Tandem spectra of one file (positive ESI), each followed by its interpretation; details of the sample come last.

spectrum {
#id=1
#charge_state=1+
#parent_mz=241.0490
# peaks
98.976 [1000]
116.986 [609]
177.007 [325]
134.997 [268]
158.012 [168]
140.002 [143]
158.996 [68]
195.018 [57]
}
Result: Reads as calcium adduct ion (CaC8H13N2O4+). Retention 55 s.

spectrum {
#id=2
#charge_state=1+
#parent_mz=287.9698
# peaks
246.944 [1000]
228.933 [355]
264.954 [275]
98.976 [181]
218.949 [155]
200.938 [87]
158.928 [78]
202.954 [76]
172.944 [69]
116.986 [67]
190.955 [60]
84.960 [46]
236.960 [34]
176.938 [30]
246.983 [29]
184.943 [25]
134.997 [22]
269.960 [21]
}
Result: Likely inorganic or metal-containing ion. Retention 55 s.

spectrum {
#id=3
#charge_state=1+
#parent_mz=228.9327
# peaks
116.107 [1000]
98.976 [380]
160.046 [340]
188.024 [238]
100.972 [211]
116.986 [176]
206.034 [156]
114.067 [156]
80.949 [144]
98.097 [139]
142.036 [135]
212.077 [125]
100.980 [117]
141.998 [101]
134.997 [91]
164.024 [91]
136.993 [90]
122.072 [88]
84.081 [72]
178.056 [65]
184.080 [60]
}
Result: Unassigned. Retention 56 s.

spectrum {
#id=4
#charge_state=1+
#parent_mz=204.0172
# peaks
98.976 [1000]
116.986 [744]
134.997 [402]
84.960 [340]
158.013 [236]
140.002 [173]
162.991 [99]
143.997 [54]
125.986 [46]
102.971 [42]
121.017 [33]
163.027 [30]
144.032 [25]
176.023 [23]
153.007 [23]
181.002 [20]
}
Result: Reads as calcium adduct ion (CaC5H10NO5+). Retention 56 s.

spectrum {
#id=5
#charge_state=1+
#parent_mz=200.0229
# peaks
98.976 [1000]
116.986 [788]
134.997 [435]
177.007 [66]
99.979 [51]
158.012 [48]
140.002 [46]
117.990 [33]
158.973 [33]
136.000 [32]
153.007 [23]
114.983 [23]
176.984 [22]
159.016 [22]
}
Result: Likely inorganic or metal-containing ion. Retention 56 s.

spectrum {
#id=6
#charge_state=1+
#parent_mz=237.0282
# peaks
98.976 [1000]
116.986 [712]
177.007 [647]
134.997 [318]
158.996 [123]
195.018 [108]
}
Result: Reads as calcium adduct ion (CaC7H12NO4Na+). Retention 57 s.

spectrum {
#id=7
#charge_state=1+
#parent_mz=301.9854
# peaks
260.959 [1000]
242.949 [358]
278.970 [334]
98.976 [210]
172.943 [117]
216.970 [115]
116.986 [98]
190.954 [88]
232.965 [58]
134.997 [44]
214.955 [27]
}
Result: Likely inorganic or metal-containing ion. Retention 57 s.

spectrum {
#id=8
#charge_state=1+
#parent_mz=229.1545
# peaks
229.155 [1000] "precursor"
116.071 [472] "C5H10NO2+ (C6H11NO lost)"
86.097 [233] "C5H12N+ (C6H9NO3 lost)"
142.086 [124] "C7H12NO2+ (C4H9NO lost)"
114.067 [111]
212.092 [99]
113.035 [92] "C4H5N2O2+ (C7H16O lost)"
184.097 [44] "C9H14NO3+ (C2H7N lost)"
98.976 [31]
188.023 [25]
117.055 [25] "C5H9O3+ (C6H12N2 lost)"
116.986 [20]
114.055 [19] "C5H8NO2+ (C6H13NO lost)"
206.034 [18]
116.107 [18]
211.108 [18]
99.044 [16]
212.127 [15]
164.023 [14]
124.075 [14]
181.097 [13]
98.995 [13]
}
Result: C11H21N2O3+; most likely C11H20N2O3 as [M+H]+. No structure assigned. Retention 60 s.
Chance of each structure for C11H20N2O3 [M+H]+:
- 15% H-Ile-Pro-OH, CCC(C)C(N)C(=O)N1CCCC1C(=O)O
- 11% Leucylproline, CC(C)CC(N)C(=O)N1CCCC1C(=O)O
- 74% other

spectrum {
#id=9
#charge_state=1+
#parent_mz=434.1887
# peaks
434.188 [1000] "precursor"
169.097 [221] "C8H13N2O2+"
201.069 [153]
323.156 [96] "C12H27N4O2S2+ (C5H5NO2 lost)"
416.177 [68] "C17H30N5O3S2+ (H2O lost)"
127.087 [67] "C6H11N2O+"
84.081 [39] "C5H10N+"
392.178 [38] "C15H30N5O3S2+ (C2H2O lost)"
306.130 [35] "C12H24N3O2S2+ (C5H8N2O2 lost)"
240.171 [33] "C12H22N3O2+ (C5H10N2O2S2 lost)"
235.057 [29]
257.198 [28] "C12H25N4O2+ (C5H7NO2S2 lost)"
272.143 [28] "C12H22N3O2S+ (C5H10N2O2S lost)"
374.168 [27] "C15H28N5O2S2+ (C2H4O2 lost)"
86.097 [26] "C5H12N+"
159.058 [25] "C6H11N2OS+"
112.040 [23] "C5H6NO2+"
112.112 [22] "C7H14N+"
183.113 [21] "C9H15N2O2+"
151.087 [20] "C8H11N2O+"
375.151 [18] "C15H27N4O3S2+ (C2H5NO lost)"
304.115 [16] "C12H22N3O2S2+ (C5H10N2O2 lost)"
}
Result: C17H32N5O4S2+; most likely C17H31N5O4S2 as [M+H]+. No structure assigned. A better scan would help confirm this. Retention 60 s.

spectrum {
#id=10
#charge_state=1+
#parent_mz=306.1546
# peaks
306.154 [1000] "precursor"
229.071 [625] "C10H13O6+ (C3H11NO lost)"
183.029 [194]
111.045 [180] "C6H7O2+ (C7H17NO5 lost)"
204.018 [156]
185.080 [156] "C9H13O4+ (C4H11NO3 lost)"
157.050 [98] "C7H9O4+ (C6H15NO3 lost)"
155.034 [76] "C7H7O4+ (C6H17NO3 lost)"
246.040 [67]
185.045 [65]
139.003 [65]
222.029 [61]
201.076 [52] "C9H13O5+ (C4H11NO2 lost)"
86.097 [52] "C5H12N+"
157.013 [50] "C6H5O5+ (C7H19NO2 lost)"
174.039 [46]
247.081 [44] "C10H15O7+ (C3H9N lost)"
113.024 [36] "C5H5O3+ (C8H19NO4 lost)"
175.119 [34]
260.150 [33] "C12H22NO5+ (CH2O2 lost)"
84.081 [33] "C5H10N+"
87.045 [31] "C4H7O2+"
}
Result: Tentative composition C13H24NO7+. A better scan would help confirm this. Retention 61 s.

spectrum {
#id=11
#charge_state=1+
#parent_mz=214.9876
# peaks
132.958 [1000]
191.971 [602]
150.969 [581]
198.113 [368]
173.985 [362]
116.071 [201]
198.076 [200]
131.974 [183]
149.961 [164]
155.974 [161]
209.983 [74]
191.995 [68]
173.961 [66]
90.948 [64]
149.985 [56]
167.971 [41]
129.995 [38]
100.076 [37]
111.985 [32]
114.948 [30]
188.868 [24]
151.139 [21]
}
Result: Likely inorganic or metal-containing ion. Retention 89 s.

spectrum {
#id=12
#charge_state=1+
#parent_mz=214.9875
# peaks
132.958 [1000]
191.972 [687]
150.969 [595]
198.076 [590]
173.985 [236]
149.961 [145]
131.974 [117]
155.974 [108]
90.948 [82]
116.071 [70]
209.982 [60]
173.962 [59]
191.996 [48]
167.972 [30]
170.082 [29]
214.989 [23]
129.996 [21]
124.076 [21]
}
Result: Likely inorganic or metal-containing ion. Retention 130 s.

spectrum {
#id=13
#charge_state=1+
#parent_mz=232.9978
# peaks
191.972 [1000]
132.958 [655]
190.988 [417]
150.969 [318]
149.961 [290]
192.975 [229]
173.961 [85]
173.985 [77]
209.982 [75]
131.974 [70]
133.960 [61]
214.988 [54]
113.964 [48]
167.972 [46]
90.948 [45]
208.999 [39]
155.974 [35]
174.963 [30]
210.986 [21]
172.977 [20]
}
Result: Likely inorganic or metal-containing ion. Retention 137 s.

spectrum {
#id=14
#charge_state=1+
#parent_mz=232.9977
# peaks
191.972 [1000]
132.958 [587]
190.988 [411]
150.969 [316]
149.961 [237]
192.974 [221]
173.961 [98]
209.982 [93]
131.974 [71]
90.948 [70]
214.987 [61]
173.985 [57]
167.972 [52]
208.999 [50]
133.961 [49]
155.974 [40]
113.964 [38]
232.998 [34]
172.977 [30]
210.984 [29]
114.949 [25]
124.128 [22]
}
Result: Likely inorganic or metal-containing ion. Retention 158 s.

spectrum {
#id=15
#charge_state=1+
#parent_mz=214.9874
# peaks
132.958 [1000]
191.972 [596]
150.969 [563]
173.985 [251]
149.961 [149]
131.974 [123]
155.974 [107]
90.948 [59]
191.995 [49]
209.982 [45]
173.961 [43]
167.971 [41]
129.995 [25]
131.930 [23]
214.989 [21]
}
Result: Likely inorganic or metal-containing ion. Retention 171 s.

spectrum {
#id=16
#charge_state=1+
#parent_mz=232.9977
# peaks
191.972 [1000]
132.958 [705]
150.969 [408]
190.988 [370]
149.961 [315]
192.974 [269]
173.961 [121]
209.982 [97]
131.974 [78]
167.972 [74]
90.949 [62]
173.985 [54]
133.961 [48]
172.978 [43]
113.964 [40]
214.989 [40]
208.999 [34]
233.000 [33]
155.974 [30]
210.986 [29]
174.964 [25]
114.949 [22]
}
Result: Likely inorganic or metal-containing ion. Retention 199 s.

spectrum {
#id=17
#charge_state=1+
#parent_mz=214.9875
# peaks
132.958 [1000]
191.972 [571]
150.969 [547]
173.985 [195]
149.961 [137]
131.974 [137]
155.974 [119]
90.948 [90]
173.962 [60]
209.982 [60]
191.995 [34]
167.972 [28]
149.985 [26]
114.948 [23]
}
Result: Likely inorganic or metal-containing ion. Retention 202 s.

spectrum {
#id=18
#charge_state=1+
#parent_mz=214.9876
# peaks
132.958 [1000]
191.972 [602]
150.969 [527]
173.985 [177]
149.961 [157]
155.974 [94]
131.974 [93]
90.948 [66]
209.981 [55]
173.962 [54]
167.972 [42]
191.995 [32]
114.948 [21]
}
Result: Likely inorganic or metal-containing ion. Retention 227 s.

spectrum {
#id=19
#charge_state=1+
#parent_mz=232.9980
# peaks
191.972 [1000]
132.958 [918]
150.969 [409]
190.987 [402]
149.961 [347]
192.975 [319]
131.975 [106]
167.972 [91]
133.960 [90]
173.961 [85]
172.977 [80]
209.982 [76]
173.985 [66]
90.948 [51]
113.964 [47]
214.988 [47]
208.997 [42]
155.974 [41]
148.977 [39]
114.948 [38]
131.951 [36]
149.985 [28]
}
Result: Likely inorganic or metal-containing ion. Retention 246 s.

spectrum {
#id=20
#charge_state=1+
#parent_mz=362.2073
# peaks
120.081 [1000] "C8H10N+"
247.144 [892] "C14H19N2O2+ (C5H9NO2 lost)"
116.071 [704] "C5H10NO2+"
263.139 [369] "C14H19N2O3+ (C5H9NO lost)"
230.118 [319] "C14H16NO2+ (C5H12N2O2 lost)"
100.076 [143] "C5H10NO+"
201.138 [111] "C13H17N2+ (C6H11NO4 lost)"
131.049 [99] "C9H7O+"
362.208 [87] "precursor"
202.123 [76] "C13H16NO+ (C6H12N2O3 lost)"
345.181 [55] "C19H25N2O4+ (NH3 lost)"
229.133 [30]
219.150 [27]
114.055 [27]
204.102 [24]
}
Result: Tentatively Val-Phe-Pro, CC(C)C(N)C(=O)NC(Cc1ccccc1)C(=O)N1CCCC1C(=O)O or a related isomer (C19H27N3O4, [M+H]+). Class: Carboxylic acids and derivatives. Retention 257 s.

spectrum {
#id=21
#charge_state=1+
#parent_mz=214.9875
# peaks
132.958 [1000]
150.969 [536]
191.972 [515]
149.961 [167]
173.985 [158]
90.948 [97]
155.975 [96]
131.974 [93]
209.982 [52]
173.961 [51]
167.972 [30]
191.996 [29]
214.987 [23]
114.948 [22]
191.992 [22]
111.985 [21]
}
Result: Likely inorganic or metal-containing ion. Retention 263 s.

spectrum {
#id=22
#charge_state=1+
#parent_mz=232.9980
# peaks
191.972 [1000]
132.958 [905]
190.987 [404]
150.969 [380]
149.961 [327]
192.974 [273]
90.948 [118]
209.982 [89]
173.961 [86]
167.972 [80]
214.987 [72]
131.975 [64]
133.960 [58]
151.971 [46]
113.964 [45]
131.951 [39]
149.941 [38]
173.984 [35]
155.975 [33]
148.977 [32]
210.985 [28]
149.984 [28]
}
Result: Likely inorganic or metal-containing ion. Retention 271 s.

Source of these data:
Organism: Mus musculus
Acquired on: Q Exactive
Run details: extract: methanol-water (4:1); method: C18 reverse phase, positive ESI, Q Exactive; material: feces; health: healthy
Title: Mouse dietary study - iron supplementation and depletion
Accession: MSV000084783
